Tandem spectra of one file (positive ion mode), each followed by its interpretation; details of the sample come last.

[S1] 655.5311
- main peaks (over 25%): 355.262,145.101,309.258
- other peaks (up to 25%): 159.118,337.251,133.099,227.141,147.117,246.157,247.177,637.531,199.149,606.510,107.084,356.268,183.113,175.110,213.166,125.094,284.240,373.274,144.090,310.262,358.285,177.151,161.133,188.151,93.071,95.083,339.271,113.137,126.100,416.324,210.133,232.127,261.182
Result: Best ion formula, uncertain: C42H71O5+. A better scan would help confirm this. Eluted at 9.0 min.

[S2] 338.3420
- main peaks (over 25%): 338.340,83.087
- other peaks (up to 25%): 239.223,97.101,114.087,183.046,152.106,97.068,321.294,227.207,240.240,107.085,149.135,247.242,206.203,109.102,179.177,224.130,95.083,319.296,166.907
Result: Ion formula C22H44NO+; adduct and structure open. Eluted at 9.0 min.

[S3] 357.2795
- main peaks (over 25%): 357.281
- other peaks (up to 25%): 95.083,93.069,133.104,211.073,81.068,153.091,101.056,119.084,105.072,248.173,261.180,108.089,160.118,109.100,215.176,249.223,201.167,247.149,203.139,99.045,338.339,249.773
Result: Best ion formula, uncertain: C24H37O2+. Eluted at 9.0 min.

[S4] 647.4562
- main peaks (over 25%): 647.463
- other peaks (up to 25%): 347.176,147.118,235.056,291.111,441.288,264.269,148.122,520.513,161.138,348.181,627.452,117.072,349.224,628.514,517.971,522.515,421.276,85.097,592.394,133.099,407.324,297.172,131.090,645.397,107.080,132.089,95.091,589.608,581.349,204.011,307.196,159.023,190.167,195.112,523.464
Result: Best ion formula, uncertain: C42H64O3P+. A better scan would help confirm this. Eluted at 9.0 min.

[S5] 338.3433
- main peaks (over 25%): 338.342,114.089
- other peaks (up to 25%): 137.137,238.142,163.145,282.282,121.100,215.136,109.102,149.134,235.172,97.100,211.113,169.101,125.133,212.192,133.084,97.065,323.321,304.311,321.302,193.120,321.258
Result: Best ion formula, uncertain: C22H44NO+. A better scan would help confirm this. Eluted at 9.1 min.

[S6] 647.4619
- main peaks (over 25%): 647.462 [precursor],147.118 [C11H15+]
- other peaks (up to 25%): 291.119 [C23H15+],235.052 [C12H12O3P+],441.297,347.178,159.021 [C6H8O3P+],348.175,264.267,148.124,236.058,522.532,365.867,95.084,502.518,497.423,266.292,403.233,99.079,189.159,522.456,85.102 [C6H13+],237.055,320.267,292.128,629.522,123.116,403.308,523.470,219.136,347.313,215.088,227.143,91.057,163.113,163.146
Result: [M+H]+ of C42H63O3P, probably Irgafos 168, CC(C)(C)c1ccc(OP(Oc2ccc(C(C)(C)C)cc2C(C)(C)C)Oc2ccc(C(C)(C)C)cc2C(C)(C)C)c(C(C)(C)C)c1. Eluted at 9.1 min.
Chance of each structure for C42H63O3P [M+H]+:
  Irgafos 168, CC(C)(C)c1ccc(OP(Oc2ccc(C(C)(C)C)cc2C(C)(C)C)Oc2ccc(C(C)(C)C)cc2C(C)(C)C)c(C(C)(C)C)c1: 79%
  none of these: 21%

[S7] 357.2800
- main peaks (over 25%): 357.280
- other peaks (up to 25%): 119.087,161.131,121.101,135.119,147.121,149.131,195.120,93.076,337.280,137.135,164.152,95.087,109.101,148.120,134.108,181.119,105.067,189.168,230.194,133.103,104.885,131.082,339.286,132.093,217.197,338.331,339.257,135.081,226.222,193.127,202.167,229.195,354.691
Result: Best ion formula, uncertain: C24H37O2+. A better scan would help confirm this. Eluted at 9.1 min.

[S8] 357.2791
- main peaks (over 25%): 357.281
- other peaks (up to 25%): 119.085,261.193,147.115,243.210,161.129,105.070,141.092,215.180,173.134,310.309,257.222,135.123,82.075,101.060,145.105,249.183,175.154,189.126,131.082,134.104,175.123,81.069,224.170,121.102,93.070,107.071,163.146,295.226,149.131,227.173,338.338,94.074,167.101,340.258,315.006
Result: Best ion formula, uncertain: C24H37O2+. Eluted at 9.1 min.

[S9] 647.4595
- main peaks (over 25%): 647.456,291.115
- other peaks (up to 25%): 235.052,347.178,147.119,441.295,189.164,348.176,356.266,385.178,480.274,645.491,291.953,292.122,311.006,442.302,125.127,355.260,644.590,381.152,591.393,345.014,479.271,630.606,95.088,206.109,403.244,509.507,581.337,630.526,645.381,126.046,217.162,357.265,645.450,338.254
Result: No confident formula. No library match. Eluted at 9.1 min.

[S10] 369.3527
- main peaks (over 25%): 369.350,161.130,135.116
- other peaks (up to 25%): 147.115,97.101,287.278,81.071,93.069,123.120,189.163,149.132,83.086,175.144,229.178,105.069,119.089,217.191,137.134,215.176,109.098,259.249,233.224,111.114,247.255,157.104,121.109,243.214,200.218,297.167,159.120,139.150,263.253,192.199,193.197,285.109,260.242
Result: Low-mass fragments fit 149.132 C11H17+, 97.101 C7H13+, 83.086 C6H11+, 81.071 C6H9+. No confident formula. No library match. Eluted at 9.1 min.

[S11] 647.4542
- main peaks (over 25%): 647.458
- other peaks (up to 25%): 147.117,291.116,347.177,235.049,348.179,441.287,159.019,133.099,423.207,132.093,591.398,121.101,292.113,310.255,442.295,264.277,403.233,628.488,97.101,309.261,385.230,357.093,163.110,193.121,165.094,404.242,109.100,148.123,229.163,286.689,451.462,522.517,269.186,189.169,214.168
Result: Low-mass fragments fit 147.117 C11H15+, 97.101 C7H13+. No confident formula. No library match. Eluted at 9.2 min.

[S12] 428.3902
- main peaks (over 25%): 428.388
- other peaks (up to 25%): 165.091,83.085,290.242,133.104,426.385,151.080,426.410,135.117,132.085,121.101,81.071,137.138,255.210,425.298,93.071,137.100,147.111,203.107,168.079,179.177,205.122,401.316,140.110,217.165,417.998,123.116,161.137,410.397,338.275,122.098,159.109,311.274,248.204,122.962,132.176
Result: Best ion formula, uncertain: C29H50NO+. This ion alone may not settle the call. Eluted at 9.2 min.

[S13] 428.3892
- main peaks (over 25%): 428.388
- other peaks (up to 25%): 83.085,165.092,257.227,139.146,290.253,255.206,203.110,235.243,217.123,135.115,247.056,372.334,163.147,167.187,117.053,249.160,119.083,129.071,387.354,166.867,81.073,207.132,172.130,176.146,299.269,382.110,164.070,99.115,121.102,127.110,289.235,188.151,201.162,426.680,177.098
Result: Best ion formula, uncertain: C29H50NO+. Eluted at 9.2 min.

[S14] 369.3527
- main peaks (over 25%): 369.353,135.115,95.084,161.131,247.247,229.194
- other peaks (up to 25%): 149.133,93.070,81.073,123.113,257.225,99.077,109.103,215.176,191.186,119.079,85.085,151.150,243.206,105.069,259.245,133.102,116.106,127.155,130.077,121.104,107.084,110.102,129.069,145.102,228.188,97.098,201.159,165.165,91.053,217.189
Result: Ion formula C27H45+; adduct and structure open. Eluted at 9.2 min.

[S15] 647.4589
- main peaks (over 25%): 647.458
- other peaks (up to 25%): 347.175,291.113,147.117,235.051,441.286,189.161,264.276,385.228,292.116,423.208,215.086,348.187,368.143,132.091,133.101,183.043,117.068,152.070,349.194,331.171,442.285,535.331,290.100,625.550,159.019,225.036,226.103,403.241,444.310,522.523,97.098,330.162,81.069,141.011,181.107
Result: Ion formula C42H64O3P+; adduct and structure open. A better scan would help confirm this. Eluted at 9.2 min.

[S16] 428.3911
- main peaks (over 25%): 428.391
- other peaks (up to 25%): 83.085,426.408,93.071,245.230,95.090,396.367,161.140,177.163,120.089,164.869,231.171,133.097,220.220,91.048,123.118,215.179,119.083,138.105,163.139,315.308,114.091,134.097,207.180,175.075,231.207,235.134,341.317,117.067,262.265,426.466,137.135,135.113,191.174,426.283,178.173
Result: Losses from the precursor: CH4O to 396.367. Low-mass fragments fit 161.140 C6H17N4O+, 134.097 C9H12N+, 133.097 C5H13N2O2+, 123.118 C9H15+, 93.071 C7H9+, 83.085 C6H11+. No confident formula. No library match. Eluted at 9.2 min.

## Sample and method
Species: Homo sapiens
Mass spectrometer: maXis
Material: feces (swab extract)
Extract: 90% ethanol
Data set: AMG 500 09202016
MassIVE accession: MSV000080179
